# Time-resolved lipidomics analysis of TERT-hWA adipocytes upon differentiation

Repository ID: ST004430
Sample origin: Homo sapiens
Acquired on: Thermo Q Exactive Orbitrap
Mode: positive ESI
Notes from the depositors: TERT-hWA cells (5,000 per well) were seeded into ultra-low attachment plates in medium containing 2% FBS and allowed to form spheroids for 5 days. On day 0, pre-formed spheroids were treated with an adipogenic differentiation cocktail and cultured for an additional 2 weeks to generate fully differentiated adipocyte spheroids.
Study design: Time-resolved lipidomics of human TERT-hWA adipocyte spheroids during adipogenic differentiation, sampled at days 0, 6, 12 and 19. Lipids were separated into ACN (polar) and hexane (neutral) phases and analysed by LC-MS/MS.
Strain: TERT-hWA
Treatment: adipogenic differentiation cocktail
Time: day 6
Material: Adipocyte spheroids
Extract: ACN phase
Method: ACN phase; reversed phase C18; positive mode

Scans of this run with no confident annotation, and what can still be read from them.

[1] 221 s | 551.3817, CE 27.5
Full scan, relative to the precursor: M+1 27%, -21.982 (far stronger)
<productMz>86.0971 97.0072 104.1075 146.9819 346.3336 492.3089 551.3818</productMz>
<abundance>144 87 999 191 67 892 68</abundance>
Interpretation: Mass differences fit C3H9N to 492.3089. Low-mass fragments fit 104.1075 C5H14NO+, 86.0971 C5H12N+. Possible markers: 104.1075 (choline). No formula scored well. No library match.

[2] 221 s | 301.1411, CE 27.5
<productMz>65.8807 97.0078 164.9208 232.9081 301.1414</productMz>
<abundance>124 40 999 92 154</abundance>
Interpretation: The ion is C16H22NaO4+. Another ion of the same compound would help confirm this. Much of the strong signal is not assigned to this ion. The spectrum may be mixed.

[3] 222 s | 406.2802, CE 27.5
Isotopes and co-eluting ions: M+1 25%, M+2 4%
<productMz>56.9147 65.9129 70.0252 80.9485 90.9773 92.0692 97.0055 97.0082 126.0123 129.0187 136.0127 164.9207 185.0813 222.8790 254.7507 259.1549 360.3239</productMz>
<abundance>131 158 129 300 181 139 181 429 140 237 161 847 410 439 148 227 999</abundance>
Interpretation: Tentative composition C20H40NO7+. The call may need more than this one scan. Much of the strong signal is not assigned to this ion.

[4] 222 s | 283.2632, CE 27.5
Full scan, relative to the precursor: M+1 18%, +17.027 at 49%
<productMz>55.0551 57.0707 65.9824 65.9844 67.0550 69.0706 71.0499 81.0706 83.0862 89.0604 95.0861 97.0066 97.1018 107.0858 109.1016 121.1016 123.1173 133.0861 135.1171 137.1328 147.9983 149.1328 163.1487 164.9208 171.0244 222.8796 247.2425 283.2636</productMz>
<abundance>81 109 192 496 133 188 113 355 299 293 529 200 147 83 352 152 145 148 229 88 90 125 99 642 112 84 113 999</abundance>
<annotation>"C4H7+" "C4H9+" "" "" "C5H7+" "C5H9+" "C4H7O+" "C6H9+" "C6H11+" "" "C7H11+" "" "C7H13+" "C8H11+" "C8H13+" "C9H13+" "C9H15+" "" "C10H15+" "C10H17+" "" "C11H17+" "" "" "" "" "C18H31+ (2 H2O lost)" "C18H35O2+ (precursor)"</annotation>
Interpretation: C18H35O2+; most likely C18H34O2 as [M+H]+. No structure assigned.

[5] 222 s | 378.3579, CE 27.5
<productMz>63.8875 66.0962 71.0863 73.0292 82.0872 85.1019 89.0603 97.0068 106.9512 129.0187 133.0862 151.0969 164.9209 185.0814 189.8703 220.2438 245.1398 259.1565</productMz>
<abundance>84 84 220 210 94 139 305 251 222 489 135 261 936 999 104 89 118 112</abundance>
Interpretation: Tentative composition C21H48NO4+. The spectrum may be mixed.

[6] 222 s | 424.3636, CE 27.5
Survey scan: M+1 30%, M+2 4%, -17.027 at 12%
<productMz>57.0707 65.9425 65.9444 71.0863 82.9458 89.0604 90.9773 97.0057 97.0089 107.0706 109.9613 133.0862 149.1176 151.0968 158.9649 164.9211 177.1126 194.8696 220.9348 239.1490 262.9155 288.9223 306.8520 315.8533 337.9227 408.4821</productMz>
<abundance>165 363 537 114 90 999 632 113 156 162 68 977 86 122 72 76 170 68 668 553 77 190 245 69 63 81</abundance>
<annotation>"C4H9+" "" "" "C5H11+" "" "" "" "" "" "C4H11O3+" "" "" "C7H17O3+" "C6H15O4+" "" "" "" "" "" "C10H23O6+" "" "" "" "" "" ""</annotation>
Interpretation: Tentatively Laureth-5, CCCCCCCCCCCCOCCOCCOCCOCCOCCO or a related isomer (C22H46O6, [M+NH4]+). Class: Organooxygen compounds.
Ranked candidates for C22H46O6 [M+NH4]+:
  Laureth-5, CCCCCCCCCCCCOCCOCCOCCOCCOCCO (0.58)
  CCCCCCCCCCC(C)OCCOCCOCCOCCOCCO (0.11)
  none of these (0.31)

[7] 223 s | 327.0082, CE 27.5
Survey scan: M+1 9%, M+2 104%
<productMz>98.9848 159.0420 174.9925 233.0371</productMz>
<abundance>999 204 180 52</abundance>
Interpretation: Tentative composition C9H19Cl3O4P+.

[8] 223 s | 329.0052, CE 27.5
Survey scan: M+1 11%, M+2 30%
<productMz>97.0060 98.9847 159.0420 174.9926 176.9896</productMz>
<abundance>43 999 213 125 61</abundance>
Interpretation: Tentative composition C9H19Cl3O4P+. The selected precursor is its M+2 isotope peak.

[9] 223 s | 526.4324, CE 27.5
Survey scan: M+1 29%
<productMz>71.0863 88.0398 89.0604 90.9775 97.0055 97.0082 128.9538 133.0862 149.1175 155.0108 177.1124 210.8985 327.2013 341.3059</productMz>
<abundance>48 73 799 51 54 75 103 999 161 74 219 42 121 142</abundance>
<annotation>"C5H11+" "" "" "" "" "" "" "" "C7H17O3+" "" "" "" "C14H31O8+" ""</annotation>
Interpretation: C27H60NO8+; most likely C27H56O8 as [M+NH4]+. No structure assigned.
Ranked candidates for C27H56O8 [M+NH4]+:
  CCCCCCCCCCCCCOCCOCCOCCOCCOCCOCCOCCO (0.27)
  CC(C)CCCCCCCCCCOCCOCCOCCOCCOCCOCCOCCO (0.07)
  CCCCCCCCCCCC(C)OCCOCCOCCOCCOCCOCCOCCO (in silico) (0.04)
  none of these (0.62)

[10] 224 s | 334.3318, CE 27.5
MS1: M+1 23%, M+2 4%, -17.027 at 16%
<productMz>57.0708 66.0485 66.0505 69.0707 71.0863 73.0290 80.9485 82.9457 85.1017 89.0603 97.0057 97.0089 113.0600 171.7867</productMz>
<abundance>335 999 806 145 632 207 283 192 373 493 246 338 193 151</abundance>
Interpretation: Tentative composition C19H44NO3+. This scan alone may not settle the call. Much of the strong signal is not assigned to this ion.

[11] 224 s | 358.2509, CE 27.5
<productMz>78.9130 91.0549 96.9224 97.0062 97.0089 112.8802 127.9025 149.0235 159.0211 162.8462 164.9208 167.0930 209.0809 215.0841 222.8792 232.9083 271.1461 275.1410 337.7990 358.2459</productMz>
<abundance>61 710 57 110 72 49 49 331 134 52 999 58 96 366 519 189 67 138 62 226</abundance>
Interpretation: Low-mass fragments fit 91.0549 C7H7+. Possible markers: 91.0549 (benzyl or tropylium). No formula scored well. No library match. The spectrum may be mixed.

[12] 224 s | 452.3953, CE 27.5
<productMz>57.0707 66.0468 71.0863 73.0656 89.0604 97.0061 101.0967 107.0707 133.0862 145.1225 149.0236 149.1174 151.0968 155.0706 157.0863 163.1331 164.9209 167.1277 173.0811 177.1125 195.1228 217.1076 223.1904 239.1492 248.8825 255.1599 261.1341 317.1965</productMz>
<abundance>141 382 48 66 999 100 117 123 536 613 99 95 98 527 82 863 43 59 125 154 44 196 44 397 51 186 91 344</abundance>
<annotation>"C4H9+" "" "C5H11+" "C4H9O+" "" "" "C6H13O+" "C4H11O3+" "" "C8H17O2+" "" "C7H17O3+" "C6H15O4+" "C8H11O3+" "C8H13O3+" "C8H19O3+" "" "" "C8H13O4+" "" "C8H19O5+" "" "" "C10H23O6+" "" "" "" ""</annotation>
Interpretation: C24H54NO6+; most likely C24H50O6 as [M+NH4]+. No structure assigned. The spectrum may be mixed.
Ranked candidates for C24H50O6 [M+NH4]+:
  CCCCCCCCCCCCCCOCCOCCOCCOCCOCCO (0.19)
  CCCCCCCCCCOCCOCCOCCOCCOCCOCCCC (0.09)
  none of these (0.72)

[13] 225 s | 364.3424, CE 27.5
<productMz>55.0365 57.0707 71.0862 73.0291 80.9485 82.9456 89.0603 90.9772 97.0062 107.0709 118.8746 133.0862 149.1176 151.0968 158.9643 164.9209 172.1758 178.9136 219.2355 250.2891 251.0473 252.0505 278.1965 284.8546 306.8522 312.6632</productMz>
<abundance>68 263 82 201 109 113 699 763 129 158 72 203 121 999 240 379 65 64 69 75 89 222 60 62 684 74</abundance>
<annotation>"" "C4H9+" "C5H11+" "C3H5O2+" "" "" "" "" "" "C4H11O3+" "" "" "C7H17O3+" "C6H15O4+" "" "" "" "" "" "" "" "" "" "" "" ""</annotation>
Interpretation: Tentatively 2-[2-(2-tetradecoxyethoxy)ethoxy]ethanol, CCCCCCCCCCCCCCOCCOCCOCCO or a related isomer (C20H42O4, [M+NH4]+). The spectrum may be mixed.
Ranked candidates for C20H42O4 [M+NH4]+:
  2-[2-(2-tetradecoxyethoxy)ethoxy]ethanol, CCCCCCCCCCCCCCOCCOCCOCCO (0.59)
  none of these (0.41)

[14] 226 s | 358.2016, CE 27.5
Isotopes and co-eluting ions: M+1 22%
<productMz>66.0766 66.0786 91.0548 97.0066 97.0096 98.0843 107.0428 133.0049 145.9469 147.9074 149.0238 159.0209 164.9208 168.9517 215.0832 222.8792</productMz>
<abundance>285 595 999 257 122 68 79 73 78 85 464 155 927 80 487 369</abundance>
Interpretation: Tentative composition C21H28NO4+. The call may need more than this one scan. Much of the strong signal is not assigned to this ion.

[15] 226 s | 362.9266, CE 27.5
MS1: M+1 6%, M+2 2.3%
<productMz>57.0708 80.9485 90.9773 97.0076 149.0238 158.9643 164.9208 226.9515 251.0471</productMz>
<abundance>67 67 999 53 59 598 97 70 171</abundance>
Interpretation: Probably not a sample metabolite as such: salt cluster ion, C5H5O10Na6+.

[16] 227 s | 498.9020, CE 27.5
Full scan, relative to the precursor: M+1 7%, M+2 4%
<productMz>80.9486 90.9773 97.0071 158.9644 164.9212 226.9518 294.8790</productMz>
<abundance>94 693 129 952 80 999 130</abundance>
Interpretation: Probably not a sample metabolite as such: salt cluster ion, C7H3O10F6Na6+.

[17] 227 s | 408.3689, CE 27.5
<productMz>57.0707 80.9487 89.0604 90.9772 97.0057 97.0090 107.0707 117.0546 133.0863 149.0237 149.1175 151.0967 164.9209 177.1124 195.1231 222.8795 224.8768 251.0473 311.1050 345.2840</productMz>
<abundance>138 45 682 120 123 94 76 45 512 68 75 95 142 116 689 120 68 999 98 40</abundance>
<annotation>"C4H9+" "" "" "" "" "" "C4H11O3+" "C5H9O3+" "" "" "C7H17O3+" "C6H15O4+" "" "" "C8H19O5+" "" "" "" "" ""</annotation>
Interpretation: Tentative composition C22H50NO5+. The spectrum may be mixed.
Ranked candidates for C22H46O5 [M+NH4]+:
  2-[2-[2-(2-tetradecoxyethoxy)ethoxy]ethoxy]ethanol, CCCCCCCCCCCCCCOCCOCCOCCOCCO (0.39)
  CCCCCCCCCCCCC(C)OCCOCCOCCOCCO (in silico) (0.03)
  none of these (0.58)

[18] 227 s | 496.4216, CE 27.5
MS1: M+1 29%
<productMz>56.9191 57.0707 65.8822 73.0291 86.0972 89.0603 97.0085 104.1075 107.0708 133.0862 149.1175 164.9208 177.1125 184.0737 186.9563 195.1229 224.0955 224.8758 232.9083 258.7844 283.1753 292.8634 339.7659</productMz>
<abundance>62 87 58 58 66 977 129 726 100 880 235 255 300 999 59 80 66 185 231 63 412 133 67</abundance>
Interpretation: Low-mass fragments fit 149.1175 C7H17O3+, 133.0862 C6H13O3+, 107.0708 C4H11O3+, 104.1075 C5H14NO+, 89.0603 C4H9O2+. Possible markers: 133.0862 (polyethylene glycol unit), 104.1075 (choline), 89.0603 (polyethylene glycol unit). No formula scored well. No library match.

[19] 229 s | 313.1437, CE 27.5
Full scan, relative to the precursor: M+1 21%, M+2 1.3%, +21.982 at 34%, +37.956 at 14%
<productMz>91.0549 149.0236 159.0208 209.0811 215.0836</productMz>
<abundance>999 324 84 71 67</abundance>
<annotation>"C7H7+" "C8H5O3+" "" "C11H13O4+" ""</annotation>
Interpretation: [M+H]+ of C19H20O4; probably Benzyl butyl phthalate, CCCCOC(=O)c1ccccc1C(=O)OCc1ccccc1 or a near isomer.
Ranked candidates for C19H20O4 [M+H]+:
  Benzyl butyl phthalate, CCCCOC(=O)c1ccccc1C(=O)OCc1ccccc1 (0.83)
  none of these (0.17)
